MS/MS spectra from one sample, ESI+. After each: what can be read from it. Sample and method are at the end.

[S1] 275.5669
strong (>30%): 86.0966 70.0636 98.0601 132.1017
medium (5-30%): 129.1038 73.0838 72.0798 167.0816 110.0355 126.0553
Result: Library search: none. Formula: undetermined. Eluted at 127 s.

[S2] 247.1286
strong (>30%): 84.0441 [C4H6NO+ (loss of C6H13NO4)] 86.0960 [C5H12N+ (loss of C5H7NO5)] 72.0811 [C4H10N+ (loss of C6H9NO5)] 118.0861 [C5H12NO2+ (loss of C5H7NO3)] 102.0552 [C4H8NO2+ (loss of C6H11NO3)]
medium (5-30%): 183.1130 [C9H15N2O2+ (loss of CH2O2 + H2O)] 56.0486 [C3H6N+ (loss of C7H13NO5)] 85.0292 [C4H5O2+ (loss of C6H14N2O3)] 85.0462 55.0549 [C4H7+ (loss of C6H12N2O5)]
Result: Tentatively H-glu-val-oh, CC(C)C(NC(=O)C(N)CCC(=O)O)C(=O)O or a related isomer (C10H18N2O5, [M+H]+). Eluted at 124 s.
Ranked candidates for C10H18N2O5 [M+H]+: H-glu-val-oh, CC(C)C(NC(=O)C(N)CCC(=O)O)C(=O)O: 42%; gamma-glutamylvaline, CC(C)C(NC(=O)CCC(N)C(=O)O)C(=O)O: 5%; not listed: 53%

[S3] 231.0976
strong (>30%): 84.0441 [C4H6NO+ (loss of C5H9NO4)] 120.0660 [C4H10NO3+ (loss of C5H5NO2)]
medium (5-30%): 74.0596 [C3H8NO+ (loss of C6H7NO4)] 102.0558 [C4H8NO2+ (loss of C5H7NO3)] 56.0489 [C3H6N+ (loss of C6H9NO5)] 140.0714 [C7H10NO2+ (loss of C2H5NO3)] 130.0517 86.0950 185.0916 [C8H13N2O3+ (loss of CH2O2)]
weak (<5%): 139.0860
Result: Tentatively Glu-Thr, CC(O)C(NC(=O)C(N)CCC(=O)O)C(=O)O or a related isomer (C9H16N2O6, [M+H-H2O]+). Class: Carboxylic acids and derivatives. Eluted at 129 s.
Ranked candidates: CC(O)C(NC(=O)C1CCC(=O)N1)C(=O)O as [M+H]+: 25%; Glu-Thr, CC(O)C(NC(=O)C(N)CCC(=O)O)C(=O)O as [M+H-H2O]+: 20%; gamma-glutamylthreonine, CC(O)C(NC(=O)CCC(N)C(=O)O)C(=O)O as [M+H-H2O]+: 4%; not listed: 51%

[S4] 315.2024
strong (>30%): 70.0649 [C4H8N+] 141.1029 [C7H13N2O+ (loss of C7H14N2O3)] 244.1666 [C11H22N3O3+ (loss of C3H5NO)]
medium (5-30%): 84.0441 [C4H6NO+] 129.1033 [C6H13N2O+ (loss of C8H14N2O3)] 84.0804 [C5H10N+] 226.1529 169.0979 [C8H13N2O2+ (loss of C6H14N2O2)] 130.0849 188.0046
Result: Likely alanylprolyllysine, CC(N)C(=O)N1CCCC1C(=O)NC(CCCCN)C(=O)O or a close isomer (C14H26N4O4, [M+H]+). Eluted at 135 s.

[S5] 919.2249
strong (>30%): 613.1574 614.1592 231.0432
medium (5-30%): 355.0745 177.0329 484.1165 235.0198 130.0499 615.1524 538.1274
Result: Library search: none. Formula: undetermined. Small ions: 130.0499 C5H8NO3+. Eluted at 125 s.

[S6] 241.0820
strong (>30%): 84.0439 [C4H6NO+ (loss of C6H7NO4)] 110.0711
medium (5-30%): 196.1079 130.0498 [C5H8NO3+ (loss of C5H5NO2)] 70.0651 [C4H8N+ (loss of C6H5NO5)] 84.0800 [C5H10N+ (loss of C5H3NO5)] 148.0757 [C9H10NO+ (loss of CH3NO4)] 53.0378 [C4H5+ (loss of C6H8N2O5)] 56.0483 74.0230 [C2H4NO2+ (loss of C8H9NO3)]
Result: Ion formula probably C10H13N2O5+. Class: Carboxylic acids and derivatives. Eluted at 134 s.

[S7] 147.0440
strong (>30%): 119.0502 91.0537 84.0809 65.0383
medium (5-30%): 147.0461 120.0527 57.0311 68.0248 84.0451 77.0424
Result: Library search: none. Formula: undetermined. Losses from the precursor: CO to 119.0502. Small ions: 91.0537 C7H7+, 84.0809 C5H10N+, 84.0451 C4H6NO+, 65.0383 C5H5+. Commonly read as 91.0537 (benzyl or tropylium), 84.0809 (lysine or pipecolate immonium), though other structures fit. Eluted at 126 s.

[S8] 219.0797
strong (>30%): 155.0826 [C7H11N2O2+ (loss of CH4OS)] 74.0592 [C3H8NO+ (loss of C5H7NO2S)]
medium (5-30%): 72.0827 86.0953 99.0564 57.0333 [C3H5O+ (loss of C5H10N2O2S)] 71.0610 [C3H7N2+ (loss of C5H8O3S)] 56.0485 86.0043 130.0859 [C6H12NO2+ (loss of C2H3NOS)]
Result: Likely formula C8H14N2O3S ([M+H]+, ion C8H15N2O3S+). This scan alone may not settle the call. Eluted at 121 s.

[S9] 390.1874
strong (>30%): 132.1021 [C6H14NO2+] 86.0961 [C5H12N+]
medium (5-30%): 84.0441 [C4H6NO+] 241.0820 [C10H13N2O5+ (loss of C6H15NO3)] 133.1059 259.0931 [C10H15N2O6+ (loss of C6H13NO2)] 148.0611 [C5H10NO4+]
weak (<5%): 130.0496 [C5H8NO3+] 87.0988 84.0798
Result: Tentatively Glu-Glu-Ile, CCC(C)C(NC(=O)C(CCC(=O)O)NC(=O)C(N)CCC(=O)O)C(=O)O or a related isomer (C16H27N3O8, [M+H]+). Eluted at 134 s.
Ranked candidates for C16H27N3O8 [M+H]+: Glu-Glu-Ile, CCC(C)C(NC(=O)C(CCC(=O)O)NC(=O)C(N)CCC(=O)O)C(=O)O: 30%; Glu-Glu-Leu, CC(C)CC(NC(=O)C(CCC(=O)O)NC(=O)C(N)CCC(=O)O)C(=O)O: 10%; Glu-Ile-Glu, CCC(C)C(NC(=O)C(N)CCC(=O)O)C(=O)NC(CCC(=O)O)C(=O)O: 3%; not listed: 57%

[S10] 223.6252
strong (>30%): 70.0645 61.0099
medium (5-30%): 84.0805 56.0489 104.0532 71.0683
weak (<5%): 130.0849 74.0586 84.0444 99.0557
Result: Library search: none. Formula: undetermined. Eluted at 129 s.

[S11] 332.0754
strong (>30%): 136.0623 [C5H6N5+ (loss of C5H9O6P)] 81.0327 [C5H5O+]
medium (5-30%): 119.0355 [C5H3N4+]
weak (<5%): 137.0661 82.0366 159.1134 86.0967 72.0791 87.0537 150.0587
Result: Tentatively Deoxyadenosine monophosphate, Nc1ncnc2c1ncn2C1CC(O)C(COP(=O)(O)O)O1 or a related isomer (C10H14N5O6P, [M+H]+). Eluted at 119 s.
Ranked candidates for C10H14N5O6P [M+H]+: Deoxyadenosine monophosphate, Nc1ncnc2c1ncn2C1CC(O)C(COP(=O)(O)O)O1: 38%; Nc1ncc2ncn(C3CC(O)C(COP(=O)(O)O)O3)c2n1: 4%; not listed: 58%

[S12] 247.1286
strong (>30%): 86.0958 [C5H12N+ (loss of C5H7NO5)] 72.0799 [C4H10N+ (loss of C6H9NO5)] 84.0437 [C4H6NO+ (loss of C6H13NO4)] 118.0862 [C5H12NO2+ (loss of C5H7NO3)] 183.1130 [C9H15N2O2+ (loss of CH2O2 + H2O)] 102.0556 [C4H8NO2+ (loss of C6H11NO3)] 56.0494 [C3H6N+ (loss of C7H13NO5)]
medium (5-30%): 184.1166 70.0645 [C4H8N+ (loss of C6H11NO5)] 85.0462
Result: Tentatively H-glu-val-oh, CC(C)C(NC(=O)C(N)CCC(=O)O)C(=O)O or a related isomer (C10H18N2O5, [M+H]+). Eluted at 123 s.
Ranked candidates for C10H18N2O5 [M+H]+: H-glu-val-oh, CC(C)C(NC(=O)C(N)CCC(=O)O)C(=O)O: 42%; gamma-glutamylvaline, CC(C)C(NC(=O)CCC(N)C(=O)O)C(=O)O: 5%; not listed: 53%

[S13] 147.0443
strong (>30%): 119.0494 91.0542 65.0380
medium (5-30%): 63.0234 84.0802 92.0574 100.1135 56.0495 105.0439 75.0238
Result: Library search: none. Formula: undetermined. Losses from the precursor: CO to 119.0494. Small ions: 91.0542 C7H7+, 84.0802 C5H10N+, 65.0380 C5H5+, 63.0234 C5H3+, 56.0495 C3H6N+. Commonly read as 91.0542 (benzyl or tropylium), 84.0802 (lysine or pipecolate immonium), though other structures fit. Eluted at 124 s.

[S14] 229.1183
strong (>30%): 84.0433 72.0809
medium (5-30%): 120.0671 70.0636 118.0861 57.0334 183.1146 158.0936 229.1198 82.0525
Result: Composition C10H17N2O4+; not identified further. Eluted at 128 s.

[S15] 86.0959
strong (>30%): 86.0957 [precursor]
medium (5-30%): 57.0568 69.0693 [C5H9+ (loss of NH3)] 56.0485 45.0516 71.0732 58.0639
weak (<5%): 67.0179 53.0027 69.0929
Result: Composition C5H12N+; not identified further. This scan alone may not settle the call. Eluted at 123 s.

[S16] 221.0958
strong (>30%): 133.0327 [C5H9O2S+ (loss of C3H8N2O)] 104.0528 [C4H10NS+ (loss of C4H7NO3)] 150.0586 [C5H12NO2S+ (loss of C3H5NO)] 127.0858 [C6H11N2O+ (loss of C2H6O2S)] 61.0088
medium (5-30%): 130.0501 [C5H8NO3+ (loss of C3H9NS)] 56.0494 [C3H6N+ (loss of C5H11NO3S)] 102.0575 84.0467 119.0358 [C7H5NO+•]
Result: Likely formula C8H16N2O3S ([M+H]+, ion C8H17N2O3S+). This scan alone may not settle the call. Eluted at 135 s.
Ranked candidates for C8H16N2O3S [M+H]+: Alanyl-methionine, CSCCC(NC(=O)C(C)N)C(=O)O: 30%; not listed: 70%

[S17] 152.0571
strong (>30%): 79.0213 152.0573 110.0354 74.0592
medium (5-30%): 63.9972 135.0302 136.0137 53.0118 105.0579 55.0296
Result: Composition C5H6N5O+; not identified further. Much of the strong signal is not assigned to this ion. Eluted at 134 s.

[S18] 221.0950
strong (>30%): 150.0583 [C5H12NO2S+ (loss of C3H5NO)] 104.0528 [C4H10NS+ (loss of C4H7NO3)]
medium (5-30%): 133.0330 56.0493 [C3H6N+ (loss of C5H11NO3S)] 130.0508 [C5H8NO3+ (loss of C3H9NS)] 61.0107 [C2H5S+ (loss of C6H12N2O3)] 102.0565 105.0563 130.0659 127.0872 [C6H11N2O+ (loss of C2H6O2S)]
Result: Likely formula C8H16N2O3S ([M+H]+, ion C8H17N2O3S+). Class: Carboxylic acids and derivatives. This scan alone may not settle the call. Eluted at 132 s.
Ranked candidates for C8H16N2O3S [M+H]+: Alanyl-methionine, CSCCC(NC(=O)C(C)N)C(=O)O: 30%; not listed: 70%

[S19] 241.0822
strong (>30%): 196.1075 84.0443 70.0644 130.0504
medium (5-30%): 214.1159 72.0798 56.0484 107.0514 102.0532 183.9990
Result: Ion formula probably C10H13N2O5+. This scan alone may not settle the call. Eluted at 134 s.

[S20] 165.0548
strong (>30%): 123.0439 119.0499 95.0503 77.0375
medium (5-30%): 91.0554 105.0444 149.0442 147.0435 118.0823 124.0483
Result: Composition C9H9O3+; not identified further. This scan alone may not settle the call. Eluted at 130 s.

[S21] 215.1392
strong (>30%): 70.0644 [C4H8N+ (loss of C6H11NO3)]
medium (5-30%): 86.0956 [C5H12N+ (loss of C5H7NO3)] 132.1015 [C6H14NO2+ (loss of C4H5NO)]
weak (<5%): 215.1380 [precursor] 71.0621 71.0692 169.1306 56.9637 87.0983 107.0497
Result: Likely formula C10H18N2O3 ([M+H]+, ion C10H19N2O3+). This scan alone may not settle the call. Eluted at 122 s.
Ranked candidates for C10H18N2O3 [M+H]+: H-Pro-Val-OH, CC(C)C(NC(=O)C1CCCN1)C(=O)O: 15%; not listed: 85%

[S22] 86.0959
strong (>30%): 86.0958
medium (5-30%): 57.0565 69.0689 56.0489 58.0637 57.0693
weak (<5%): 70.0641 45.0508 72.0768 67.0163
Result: Composition C5H12N+; not identified further. This scan alone may not settle the call. Eluted at 124 s.

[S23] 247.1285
strong (>30%): 84.0442 [C4H6NO+ (loss of C6H13NO4)] 86.0959 [C5H12N+ (loss of C5H7NO5)] 102.0558 [C4H8NO2+ (loss of C6H11NO3)] 118.0872 [C5H12NO2+ (loss of C5H7NO3)] 72.0800 [C4H10N+ (loss of C6H9NO5)] 183.1135 [C9H15N2O2+ (loss of CH2O2 + H2O)]
medium (5-30%): 56.0486 [C3H6N+ (loss of C7H13NO5)] 55.0534 [C4H7+ (loss of C6H12N2O5)] 184.1157 83.0586
Result: Tentatively H-glu-val-oh, CC(C)C(NC(=O)C(N)CCC(=O)O)C(=O)O or a related isomer (C10H18N2O5, [M+H]+). Class: Carboxylic acids and derivatives. Eluted at 125 s.
Ranked candidates for C10H18N2O5 [M+H]+: H-glu-val-oh, CC(C)C(NC(=O)C(N)CCC(=O)O)C(=O)O: 42%; gamma-glutamylvaline, CC(C)C(NC(=O)CCC(N)C(=O)O)C(=O)O: 5%; not listed: 53%

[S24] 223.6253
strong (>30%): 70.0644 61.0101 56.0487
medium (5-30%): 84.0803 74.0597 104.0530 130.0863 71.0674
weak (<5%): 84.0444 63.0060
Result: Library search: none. Formula: undetermined. Eluted at 136 s.

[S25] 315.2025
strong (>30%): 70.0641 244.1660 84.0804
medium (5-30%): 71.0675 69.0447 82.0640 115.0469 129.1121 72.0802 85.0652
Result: Composition C14H27N4O4+; not identified further. Eluted at 136 s.

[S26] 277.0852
strong (>30%): 84.0439 [C4H6NO+ (loss of C6H11NO4S)] 213.0880 [C9H13N2O4+ (loss of CH4OS)]
medium (5-30%): 72.0802 [C4H10N+] 56.0483 178.0453 129.1015 [C6H13N2O+ (loss of C4H4O4S)] 195.0743 70.0276 159.1101 147.0800 [C10H11O+ (loss of H6N2O4S)]
Result: Likely formula C10H16N2O5S ([M+H]+, ion C10H17N2O5S+). This scan alone may not settle the call. Eluted at 119 s.
Ranked candidates: CS(=O)CCC(NC(=O)C1CCC(=O)N1)C(=O)O as [M+H]+ (in silico): 16%; C[S+]([O-])CCC(NC(=O)C(N)CCC(=O)O)C(=O)O as [M+H-H2O]+: 4%; not listed: 80%

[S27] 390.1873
strong (>30%): 132.1022 [C6H14NO2+] 86.0960 [C5H12N+]
medium (5-30%): 84.0443 [C4H6NO+] 259.0925 [C10H15N2O6+ (loss of C6H13NO2)] 133.1055 241.0829 [C10H13N2O5+ (loss of C6H15NO3)] 130.0498 [C5H8NO3+] 148.0609 [C5H10NO4+]
weak (<5%): 87.1008 70.0647
Result: Tentatively Glu-Glu-Ile, CCC(C)C(NC(=O)C(CCC(=O)O)NC(=O)C(N)CCC(=O)O)C(=O)O or a related isomer (C16H27N3O8, [M+H]+). Eluted at 133 s.
Ranked candidates for C16H27N3O8 [M+H]+: Glu-Glu-Ile, CCC(C)C(NC(=O)C(CCC(=O)O)NC(=O)C(N)CCC(=O)O)C(=O)O: 30%; Glu-Glu-Leu, CC(C)CC(NC(=O)C(CCC(=O)O)NC(=O)C(N)CCC(=O)O)C(=O)O: 10%; Glu-Ile-Glu, CCC(C)C(NC(=O)C(N)CCC(=O)O)C(=O)NC(CCC(=O)O)C(=O)O: 3%; not listed: 57%

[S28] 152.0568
strong (>30%): 110.0350 [C4H4N3O+ (loss of CH2N2)] 136.0145
medium (5-30%): 152.0570 [precursor] 135.0312 [C5H3N4O+ (loss of NH3)] 55.0281 82.0397 [C3H4N3+ (loss of C2H2N2O)] 81.0074 [C3HN2O+ (loss of C2H5N3)]
weak (<5%): 53.0117 125.0456 [C4H5N4O+ (loss of HCN)] 98.0345
Result: Composition C5H6N5O+; not identified further. This scan alone may not settle the call. Eluted at 129 s.

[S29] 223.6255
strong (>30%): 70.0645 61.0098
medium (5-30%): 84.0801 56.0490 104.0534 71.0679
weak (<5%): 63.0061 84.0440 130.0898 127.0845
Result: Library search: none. Formula: undetermined. Eluted at 128 s.

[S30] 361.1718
strong (>30%): 132.1023 [C6H14NO2+] 86.0958 [C5H12N+] 72.0801 [C4H10N+]
medium (5-30%): 136.0393 [C7H6NO2+] 84.0436 [C4H6NO+] 228.0509 [C9H10NO6+ (loss of C5H15N3O)] 55.0542 [C4H7+] 262.1034 [C9H16N3O6+ (loss of C5H9NO)] 245.0765 [C9H13N2O6+ (loss of C5H12N2O)] 169.0973 [C8H13N2O2+ (loss of C6H12N2O5)]
Result: Tentatively Val-Asn-Glu, CC(C)C(N)C(=O)NC(CC(N)=O)C(=O)NC(CCC(=O)O)C(=O)O or a related isomer (C14H24N4O7, [M+H]+). Eluted at 127 s.
Ranked candidates for C14H24N4O7 [M+H]+: Val-Asn-Glu, CC(C)C(N)C(=O)NC(CC(N)=O)C(=O)NC(CCC(=O)O)C(=O)O: 42%; not listed: 58%

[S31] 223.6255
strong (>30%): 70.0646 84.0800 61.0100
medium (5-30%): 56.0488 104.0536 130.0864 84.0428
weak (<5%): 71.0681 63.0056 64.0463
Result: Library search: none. Formula: undetermined. Eluted at 130 s.

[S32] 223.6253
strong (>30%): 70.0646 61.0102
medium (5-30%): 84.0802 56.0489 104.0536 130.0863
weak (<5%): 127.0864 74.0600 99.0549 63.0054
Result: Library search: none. Formula: undetermined. Eluted at 131 s.

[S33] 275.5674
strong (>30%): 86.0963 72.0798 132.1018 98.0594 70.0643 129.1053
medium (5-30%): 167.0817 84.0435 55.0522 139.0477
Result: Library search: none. Formula: undetermined. Eluted at 125 s.

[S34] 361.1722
strong (>30%): 72.0801 [C4H10N+] 132.1020 [C6H14NO2+] 86.0964 [C5H12N+]
medium (5-30%): 245.0779 [C9H13N2O6+ (loss of C5H12N2O)] 228.0512 [C9H10NO6+ (loss of C5H15N3O)] 262.1034 [C9H16N3O6+ (loss of C5H9NO)] 182.0812 [C9H12NO3+ (loss of C5H13N3O4)] 136.0399 [C7H6NO2+] 203.0670 [C7H11N2O5+ (loss of C7H14N2O2)] 136.0763 [C8H10NO+]
Result: Tentatively Val-Asn-Glu, CC(C)C(N)C(=O)NC(CC(N)=O)C(=O)NC(CCC(=O)O)C(=O)O or a related isomer (C14H24N4O7, [M+H]+). Eluted at 127 s.
Ranked candidates for C14H24N4O7 [M+H]+: Val-Asn-Glu, CC(C)C(N)C(=O)NC(CC(N)=O)C(=O)NC(CCC(=O)O)C(=O)O: 42%; not listed: 58%

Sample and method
Source: Pseudomonas aeruginosa
Instrument: timsTOF Pro
Sample metadata: method: reversed-phase C18 LC-MS, ESI positive, timsTOF Pro; medium: LB medium; material: bacterial cell pellet; extract: methanol; time: grown to OD600 about 2; strain: isolate CH2860
Dataset: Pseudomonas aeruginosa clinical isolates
